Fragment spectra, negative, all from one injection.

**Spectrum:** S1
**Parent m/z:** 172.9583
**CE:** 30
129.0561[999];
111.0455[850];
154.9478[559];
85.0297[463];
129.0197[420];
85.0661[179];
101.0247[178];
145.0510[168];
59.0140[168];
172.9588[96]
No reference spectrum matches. Formula: undetermined. Mass differences fit H2O to 154.9478. The spectrum may be mixed. tR 94 s.

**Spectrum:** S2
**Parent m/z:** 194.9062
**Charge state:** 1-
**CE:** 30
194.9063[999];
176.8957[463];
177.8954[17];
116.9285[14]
Likely inorganic or metal-containing ion. Estimated probability 0.80. tR 94 s.

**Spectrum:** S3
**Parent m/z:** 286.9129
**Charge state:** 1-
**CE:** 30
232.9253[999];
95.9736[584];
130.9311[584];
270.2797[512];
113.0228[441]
Likely inorganic or metal-containing ion. Estimated probability 0.65. tR 94 s.

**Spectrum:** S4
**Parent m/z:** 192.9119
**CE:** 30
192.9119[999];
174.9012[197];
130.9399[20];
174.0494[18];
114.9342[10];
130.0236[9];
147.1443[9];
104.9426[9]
Likely inorganic or metal-containing ion. Estimated probability 0.80. tR 95 s.

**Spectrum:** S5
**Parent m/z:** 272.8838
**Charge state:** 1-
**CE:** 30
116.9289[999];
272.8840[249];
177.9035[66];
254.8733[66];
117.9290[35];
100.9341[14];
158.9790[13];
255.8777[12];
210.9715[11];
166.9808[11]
Likely inorganic or metal-containing ion. Estimated probability 0.80. tR 95 s.

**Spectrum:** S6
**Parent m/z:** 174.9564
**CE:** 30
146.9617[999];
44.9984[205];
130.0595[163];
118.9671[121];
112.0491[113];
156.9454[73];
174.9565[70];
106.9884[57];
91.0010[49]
Likely inorganic or metal-containing ion. A better scan would help confirm this. Estimated probability 0.78. tR 95 s.

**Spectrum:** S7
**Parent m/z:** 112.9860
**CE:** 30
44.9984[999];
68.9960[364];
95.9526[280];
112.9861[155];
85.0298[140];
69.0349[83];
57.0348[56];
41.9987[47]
Composition C2F3O2-; not identified further. Much of the strong signal is not assigned to this ion. tR 97 s.

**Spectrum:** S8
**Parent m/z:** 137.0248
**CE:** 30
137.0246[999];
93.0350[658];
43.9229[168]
C7H5O3-; most likely C7H6O3 as [M-H]-. No structure assigned. A better scan would help confirm this. Estimated probability 0.88. tR 97 s.
Possible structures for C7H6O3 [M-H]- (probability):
- Salicylic acid, O=C(O)c1ccccc1O 0.33
- 4-Hydroxybenzoic acid, O=C(O)c1ccc(O)cc1 0.04
- other 0.63
Assigned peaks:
- m/z 137.0246 C7H5O3- precursor
- m/z 93.0350 C6H5O- (loss of CO2)

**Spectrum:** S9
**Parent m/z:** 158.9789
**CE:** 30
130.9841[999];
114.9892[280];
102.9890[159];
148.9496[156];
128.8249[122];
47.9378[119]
Likely magnesium adduct ion: MgC3H3O6-. Estimated probability 0.86. tR 97 s.

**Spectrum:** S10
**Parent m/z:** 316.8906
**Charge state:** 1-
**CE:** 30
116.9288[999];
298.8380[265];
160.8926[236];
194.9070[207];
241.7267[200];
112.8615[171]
Likely inorganic or metal-containing ion. Estimated probability 0.80. tR 97 s.

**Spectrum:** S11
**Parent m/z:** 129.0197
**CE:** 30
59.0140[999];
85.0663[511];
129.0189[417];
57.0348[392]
C5H5O4-; most likely C5H6O4 as [M-H]-. No structure assigned. Estimated probability 0.79. The spectrum may be mixed. tR 97 s.
Possible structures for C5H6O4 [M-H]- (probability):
- 2-oxoethyl 2-oxopropanoate, CC(=O)C(=O)OCC=O 0.04
- 2-acetyloxyprop-2-enoic acid, C=C(OC(C)=O)C(=O)O 0.03
- 4-hydroxyoxane-2,6-dione, O=C1CC(O)CC(=O)O1 (in silico) 0.03
- other 0.90
Assigned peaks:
- m/z 129.0189 C5H5O4- precursor
- m/z 59.0140 C2H3O2- (loss of C3H2O2)
- m/z 57.0348 C3H5O- (loss of C2O3)

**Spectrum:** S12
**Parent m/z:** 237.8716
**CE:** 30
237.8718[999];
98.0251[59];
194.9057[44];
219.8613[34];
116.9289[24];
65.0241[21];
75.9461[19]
Likely inorganic or metal-containing ion. Estimated probability 0.80. tR 98 s.

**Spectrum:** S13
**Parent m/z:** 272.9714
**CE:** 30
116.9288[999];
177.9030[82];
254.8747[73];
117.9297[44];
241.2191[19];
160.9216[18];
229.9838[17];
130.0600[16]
Likely inorganic or metal-containing ion. Estimated probability 0.80. The spectrum may be mixed. tR 98 s.

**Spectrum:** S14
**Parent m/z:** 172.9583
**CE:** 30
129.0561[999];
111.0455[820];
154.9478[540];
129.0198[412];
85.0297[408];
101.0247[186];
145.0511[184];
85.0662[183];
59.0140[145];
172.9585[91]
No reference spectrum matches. Formula: undetermined. Mass differences fit H2O to 154.9478. The spectrum may be mixed. tR 98 s.

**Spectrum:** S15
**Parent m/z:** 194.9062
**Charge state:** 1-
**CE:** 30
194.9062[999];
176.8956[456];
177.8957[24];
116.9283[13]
Likely inorganic or metal-containing ion. Estimated probability 0.80. tR 99 s.

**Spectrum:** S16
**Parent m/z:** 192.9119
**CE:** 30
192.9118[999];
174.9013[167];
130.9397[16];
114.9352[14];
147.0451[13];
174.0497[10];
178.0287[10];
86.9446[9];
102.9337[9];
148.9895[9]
Likely inorganic or metal-containing ion. Estimated probability 0.80. tR 99 s.

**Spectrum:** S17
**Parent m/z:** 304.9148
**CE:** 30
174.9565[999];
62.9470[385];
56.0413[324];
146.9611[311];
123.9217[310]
Likely inorganic or metal-containing ion. Estimated probability 0.65. tR 99 s.

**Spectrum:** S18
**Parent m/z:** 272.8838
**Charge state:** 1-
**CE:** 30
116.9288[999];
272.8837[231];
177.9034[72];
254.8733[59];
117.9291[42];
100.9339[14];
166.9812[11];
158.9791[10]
Likely inorganic or metal-containing ion. Estimated probability 0.80. tR 99 s.

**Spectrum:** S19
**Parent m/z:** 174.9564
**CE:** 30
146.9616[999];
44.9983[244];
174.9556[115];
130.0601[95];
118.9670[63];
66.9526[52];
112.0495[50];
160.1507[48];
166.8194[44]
Likely inorganic or metal-containing ion. A better scan would help confirm this. Estimated probability 0.78. tR 100 s.

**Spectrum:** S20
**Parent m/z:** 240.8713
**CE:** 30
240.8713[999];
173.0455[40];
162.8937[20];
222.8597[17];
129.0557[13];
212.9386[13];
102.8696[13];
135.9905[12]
Likely inorganic or metal-containing ion. Estimated probability 0.80. tR 100 s.

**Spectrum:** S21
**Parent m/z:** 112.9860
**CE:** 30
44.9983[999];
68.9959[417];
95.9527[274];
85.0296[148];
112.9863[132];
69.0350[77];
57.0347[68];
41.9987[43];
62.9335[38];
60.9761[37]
Composition C2F3O2-; not identified further. Much of the strong signal is not assigned to this ion. tR 101 s.

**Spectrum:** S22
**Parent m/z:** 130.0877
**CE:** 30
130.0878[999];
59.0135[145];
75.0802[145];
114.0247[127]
C6H12NO2-; most likely C6H13NO2 as [M-H]-. No structure assigned. tR 101 s.

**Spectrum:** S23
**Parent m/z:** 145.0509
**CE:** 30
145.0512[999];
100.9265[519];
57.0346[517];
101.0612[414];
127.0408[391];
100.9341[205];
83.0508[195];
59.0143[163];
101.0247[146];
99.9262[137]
Composition C6H9O4-; not identified further. Estimated probability 1.00. tR 101 s.
Assigned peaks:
- m/z 145.0512 C6H9O4- precursor
- m/z 127.0408 C6H7O3- (loss of H2O)
- m/z 101.0612 C5H9O2- (loss of CO2)
- m/z 101.0247 C4H5O3- (loss of C2H4O)
- m/z 83.0508 C5H7O- (loss of CH2O3)
- m/z 59.0143 C2H3O2- (loss of C4H6O2)
- m/z 57.0346 C3H5O- (loss of C3H4O3)

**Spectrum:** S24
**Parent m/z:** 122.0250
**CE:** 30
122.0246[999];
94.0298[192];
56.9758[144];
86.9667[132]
C6H4NO2-; most likely C6H5NO2 as [M-H]-. No structure assigned. tR 101 s.

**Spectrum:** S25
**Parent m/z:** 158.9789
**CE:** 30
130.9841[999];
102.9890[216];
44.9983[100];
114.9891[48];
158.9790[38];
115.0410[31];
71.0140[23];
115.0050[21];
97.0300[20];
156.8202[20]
Likely magnesium adduct ion: MgC3H3O6-. Estimated probability 0.86. tR 101 s.

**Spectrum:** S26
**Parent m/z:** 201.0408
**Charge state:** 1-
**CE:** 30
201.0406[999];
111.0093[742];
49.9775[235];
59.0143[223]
C8H9O6-; most likely C8H10O6 as [M-H]-. No structure assigned. Estimated probability 0.72. tR 102 s.
Possible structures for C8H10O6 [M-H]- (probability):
- [5-(2-hydroxyethyl)-2-oxo-1,3-dioxol-4-yl]methyl acetate, CC(=O)OCc1oc(=O)oc1CCO 0.28
- 2-[2-(2-ethoxy-2-oxoethyl)-3-oxooxiran-2-yl]acetic acid, CCOC(=O)CC1(CC(=O)O)OC1=O 0.18
- 2-(1,2-dihydroxypropyl)-1,3-dioxepine-4,7-dione, CC(O)C(O)C1OC(=O)C=CC(=O)O1 0.16
- other 0.38
Assigned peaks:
- m/z 201.0406 C8H9O6- precursor
- m/z 111.0093 C5H3O3- (loss of C3H6O3)
- m/z 59.0143 C2H3O2-

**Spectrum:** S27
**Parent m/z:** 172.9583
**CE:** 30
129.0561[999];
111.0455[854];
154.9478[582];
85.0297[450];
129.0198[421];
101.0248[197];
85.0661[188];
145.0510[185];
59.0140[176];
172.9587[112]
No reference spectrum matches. Formula: undetermined. Mass differences fit H2O to 154.9478. The spectrum may be mixed. tR 102 s.

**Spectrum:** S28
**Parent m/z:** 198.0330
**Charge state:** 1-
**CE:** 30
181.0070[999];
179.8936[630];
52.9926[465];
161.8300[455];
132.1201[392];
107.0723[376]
Tentatively Fenclonine, NC(Cc1ccc(Cl)cc1)C(=O)O (C9H10ClNO2, [M-H]-). Much of the strong signal is not assigned to this ion. tR 102 s.

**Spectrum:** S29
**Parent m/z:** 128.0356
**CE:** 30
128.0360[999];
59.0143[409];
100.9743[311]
C5H6NO3-; most likely C5H7NO3 as [M-H]-. No structure assigned. A better scan would help confirm this. Estimated probability 0.71. tR 103 s.
Possible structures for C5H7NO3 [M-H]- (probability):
- dimethadione, CC1(C)OC(=O)N=C1O 0.30
- Pyroglutamic acid, O=C1CCC(C(=O)O)N1 0.16
- 3-methyl-4-oxoazetidine-2-carboxylic acid, CC1C(=O)NC1C(=O)O 0.05
- other 0.49
Assigned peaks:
- m/z 128.0360 C5H6NO3- precursor
- m/z 59.0143 C2H3O2- (loss of C3H3NO)

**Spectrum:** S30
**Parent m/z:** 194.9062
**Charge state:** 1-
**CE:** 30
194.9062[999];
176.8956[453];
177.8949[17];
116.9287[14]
Likely inorganic or metal-containing ion. Estimated probability 0.80. tR 103 s.

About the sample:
Species: Thermus thermophilus
Acquired on: Thermo Orbitrap Exploris 120
Strain: isolate AR1
Material: sterilized milk culture
Method: negative ion mode
Group: thermophile
Treatment: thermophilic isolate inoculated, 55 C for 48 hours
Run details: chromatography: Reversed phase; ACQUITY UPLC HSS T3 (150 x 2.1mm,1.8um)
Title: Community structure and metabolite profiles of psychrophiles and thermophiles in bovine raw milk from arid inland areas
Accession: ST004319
